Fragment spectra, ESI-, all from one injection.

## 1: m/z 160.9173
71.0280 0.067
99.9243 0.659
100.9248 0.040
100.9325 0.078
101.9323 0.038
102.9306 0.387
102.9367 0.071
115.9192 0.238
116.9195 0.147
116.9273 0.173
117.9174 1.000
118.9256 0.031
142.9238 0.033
Reads as inorganic or metal-containing ion. The spectrum may be mixed. Retention time: 23.5 min. CE 21.5.

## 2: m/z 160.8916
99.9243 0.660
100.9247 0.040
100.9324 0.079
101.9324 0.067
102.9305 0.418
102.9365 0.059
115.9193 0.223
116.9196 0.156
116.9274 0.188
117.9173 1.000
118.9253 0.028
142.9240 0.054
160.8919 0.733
Reads as inorganic or metal-containing ion. The spectrum may be mixed. Retention time: 23.5 min. CE 21.5.

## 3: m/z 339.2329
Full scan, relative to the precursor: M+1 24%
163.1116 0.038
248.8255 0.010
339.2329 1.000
Likely 2,2`-Methylenebis(6-tert-butyl-p-cresol), Cc1cc(Cc2cc(C)cc(C(C)(C)C)c2O)c(O)c(C(C)(C)C)c1 (C23H32O2, [M-H]-). Retention time: 23.5 min. CE 21.5.

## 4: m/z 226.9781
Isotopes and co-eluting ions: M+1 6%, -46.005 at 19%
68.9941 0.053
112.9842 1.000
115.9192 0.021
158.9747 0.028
Reads as inorganic or metal-containing ion. This scan alone may not settle the call. Retention time: 23.5 min. CE 21.5.

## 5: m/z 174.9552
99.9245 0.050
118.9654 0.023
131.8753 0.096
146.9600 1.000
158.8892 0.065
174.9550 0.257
Reads as inorganic or metal-containing ion. Retention time: 23.5 min. CE 21.5.

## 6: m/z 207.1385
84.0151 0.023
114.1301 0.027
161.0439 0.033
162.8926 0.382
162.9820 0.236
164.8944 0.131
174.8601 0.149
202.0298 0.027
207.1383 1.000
Reads as inorganic or metal-containing ion. The spectrum may be mixed. Retention time: 23.5 min. CE 21.5.

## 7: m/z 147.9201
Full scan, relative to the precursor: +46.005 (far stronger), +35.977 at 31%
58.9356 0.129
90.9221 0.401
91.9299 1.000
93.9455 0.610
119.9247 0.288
Reads as inorganic or metal-containing ion. Retention time: 23.5 min. CE 21.5.

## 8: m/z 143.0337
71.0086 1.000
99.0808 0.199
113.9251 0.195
Reads as inorganic or metal-containing ion. This scan alone may not settle the call. The spectrum may be mixed. Retention time: 23.5 min. CE 21.5.

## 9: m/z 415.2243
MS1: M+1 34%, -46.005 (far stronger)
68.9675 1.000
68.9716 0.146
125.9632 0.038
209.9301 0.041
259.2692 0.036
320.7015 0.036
Ion formula probably C23H31N2O5-. Another ion of the same compound would help confirm this. Some main peaks are unassigned, so the spectrum may be mixed. Retention time: 23.6 min. CE 21.5.

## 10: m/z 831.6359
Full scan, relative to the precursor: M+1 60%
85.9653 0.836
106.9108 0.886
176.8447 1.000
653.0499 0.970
Ion formula probably C50H87O9-. This scan alone may not settle the call. Some main peaks are unassigned, so the spectrum may be mixed. Retention time: 23.6 min. CE 21.5.

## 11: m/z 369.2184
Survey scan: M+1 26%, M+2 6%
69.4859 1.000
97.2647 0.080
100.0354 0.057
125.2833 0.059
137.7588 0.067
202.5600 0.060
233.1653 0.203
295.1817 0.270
Ion formula probably C22H29N2O3-. Some main peaks are unassigned, so the spectrum may be mixed. Retention time: 23.6 min. CE 21.5.

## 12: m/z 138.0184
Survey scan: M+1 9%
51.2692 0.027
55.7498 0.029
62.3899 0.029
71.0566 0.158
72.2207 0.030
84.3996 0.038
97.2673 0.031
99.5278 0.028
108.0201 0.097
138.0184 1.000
Reads as inorganic or metal-containing ion. This scan alone may not settle the call. Retention time: 23.6 min. CE 21.5.

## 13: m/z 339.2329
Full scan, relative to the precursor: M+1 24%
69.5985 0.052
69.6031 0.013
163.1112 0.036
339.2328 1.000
The ion is C23H31O2-. This scan alone may not settle the call. Retention time: 23.7 min. CE 21.5.

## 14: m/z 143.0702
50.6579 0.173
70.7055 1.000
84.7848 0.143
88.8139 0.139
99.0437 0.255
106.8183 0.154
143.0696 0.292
Reads as inorganic or metal-containing ion. This scan alone may not settle the call. The spectrum may be mixed. Retention time: 23.7 min. CE 21.5.

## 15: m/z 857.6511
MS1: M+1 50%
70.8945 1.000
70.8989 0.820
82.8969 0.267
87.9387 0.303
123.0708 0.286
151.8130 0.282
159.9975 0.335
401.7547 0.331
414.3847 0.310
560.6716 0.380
Ion formula probably C52H89O9-. This scan alone may not settle the call. Some main peaks are unassigned, so the spectrum may be mixed. Retention time: 23.7 min. CE 21.5.

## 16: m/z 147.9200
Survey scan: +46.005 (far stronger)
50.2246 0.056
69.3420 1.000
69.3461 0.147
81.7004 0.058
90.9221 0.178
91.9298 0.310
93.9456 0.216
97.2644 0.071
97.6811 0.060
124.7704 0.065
Reads as inorganic or metal-containing ion. This scan alone may not settle the call. Retention time: 23.7 min. CE 21.5.

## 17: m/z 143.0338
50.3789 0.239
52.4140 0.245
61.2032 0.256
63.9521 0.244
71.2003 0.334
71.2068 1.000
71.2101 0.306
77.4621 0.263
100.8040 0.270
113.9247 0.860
Reads as inorganic or metal-containing ion. This scan alone may not settle the call. The spectrum may be mixed. Retention time: 23.7 min. CE 21.5.

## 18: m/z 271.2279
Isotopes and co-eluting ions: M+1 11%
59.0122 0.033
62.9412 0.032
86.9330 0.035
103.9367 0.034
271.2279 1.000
Ion formula probably C16H31O3-. Retention time: 23.8 min. CE 21.5.

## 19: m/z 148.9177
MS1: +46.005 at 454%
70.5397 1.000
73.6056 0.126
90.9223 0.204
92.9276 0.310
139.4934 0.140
Reads as inorganic or metal-containing ion. This scan alone may not settle the call. Retention time: 23.8 min. CE 21.5.

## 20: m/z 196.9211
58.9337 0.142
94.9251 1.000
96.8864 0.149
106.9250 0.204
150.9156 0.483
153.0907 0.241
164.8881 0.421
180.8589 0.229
Reads as inorganic or metal-containing ion. Retention time: 23.8 min. CE 21.5.

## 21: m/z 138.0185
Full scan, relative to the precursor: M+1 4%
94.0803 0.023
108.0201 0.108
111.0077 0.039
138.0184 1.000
Reads as inorganic or metal-containing ion. This scan alone may not settle the call. Retention time: 23.8 min. CE 21.5.

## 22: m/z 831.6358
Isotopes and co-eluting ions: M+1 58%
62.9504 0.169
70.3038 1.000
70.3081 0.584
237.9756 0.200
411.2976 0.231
Ion formula probably C50H87O9-. This scan alone may not settle the call. Some main peaks are unassigned, so the spectrum may be mixed. Retention time: 23.8 min. CE 21.5.

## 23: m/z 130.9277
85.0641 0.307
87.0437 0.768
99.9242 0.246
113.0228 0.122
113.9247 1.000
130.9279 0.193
Reads as inorganic or metal-containing ion. The spectrum may be mixed. Retention time: 23.8 min. CE 21.5.

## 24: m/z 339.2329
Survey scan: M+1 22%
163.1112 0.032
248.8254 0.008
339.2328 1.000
Likely 2,2`-Methylenebis(6-tert-butyl-p-cresol), Cc1cc(Cc2cc(C)cc(C(C)(C)C)c2O)c(O)c(C(C)(C)C)c1 (C23H32O2, [M-H]-). Retention time: 23.8 min. CE 21.5.

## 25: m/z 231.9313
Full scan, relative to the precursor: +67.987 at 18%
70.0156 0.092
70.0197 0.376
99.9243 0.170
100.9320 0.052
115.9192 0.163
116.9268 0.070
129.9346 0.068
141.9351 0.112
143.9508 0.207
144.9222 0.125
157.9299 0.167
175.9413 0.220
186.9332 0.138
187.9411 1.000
Reads as inorganic or metal-containing ion. Retention time: 23.8 min. CE 21.5.

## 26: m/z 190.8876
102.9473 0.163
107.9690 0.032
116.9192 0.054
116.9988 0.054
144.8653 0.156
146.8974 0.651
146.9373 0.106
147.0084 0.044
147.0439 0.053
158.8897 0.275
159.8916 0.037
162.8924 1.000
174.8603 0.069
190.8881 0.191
Reads as inorganic or metal-containing ion. The spectrum may be mixed. Retention time: 23.9 min. CE 21.5.

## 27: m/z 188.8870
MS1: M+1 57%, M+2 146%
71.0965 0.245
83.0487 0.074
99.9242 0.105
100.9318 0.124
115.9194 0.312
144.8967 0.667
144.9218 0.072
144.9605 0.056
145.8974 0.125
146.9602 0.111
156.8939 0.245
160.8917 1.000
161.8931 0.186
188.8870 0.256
Reads as inorganic or metal-containing ion. Retention time: 23.9 min. CE 21.5.

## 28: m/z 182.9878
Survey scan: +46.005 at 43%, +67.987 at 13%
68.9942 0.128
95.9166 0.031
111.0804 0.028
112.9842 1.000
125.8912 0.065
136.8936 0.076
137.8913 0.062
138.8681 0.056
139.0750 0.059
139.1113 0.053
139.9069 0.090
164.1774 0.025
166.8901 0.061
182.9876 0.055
Reads as inorganic or metal-containing ion. This scan alone may not settle the call. Retention time: 23.9 min. CE 21.5.

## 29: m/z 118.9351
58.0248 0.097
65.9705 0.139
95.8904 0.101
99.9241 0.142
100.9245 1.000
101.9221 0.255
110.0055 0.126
Reads as inorganic or metal-containing ion. This scan alone may not settle the call. The spectrum may be mixed. Retention time: 23.9 min. CE 21.5.

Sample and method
Organism: Solanum lycopersicum
Acquired on: Thermo Q Exactive Plus Orbitrap
Study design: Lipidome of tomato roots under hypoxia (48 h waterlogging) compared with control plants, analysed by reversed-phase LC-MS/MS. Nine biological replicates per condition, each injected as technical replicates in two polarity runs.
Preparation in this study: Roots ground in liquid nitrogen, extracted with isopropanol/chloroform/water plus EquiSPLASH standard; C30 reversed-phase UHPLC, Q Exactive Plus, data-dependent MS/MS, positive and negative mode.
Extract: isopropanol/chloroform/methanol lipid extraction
Treatment: hypoxia (48 h waterlogging)
Material: roots
Method: C30 reversed phase, negative mode
Strain: Moneymaker
Study: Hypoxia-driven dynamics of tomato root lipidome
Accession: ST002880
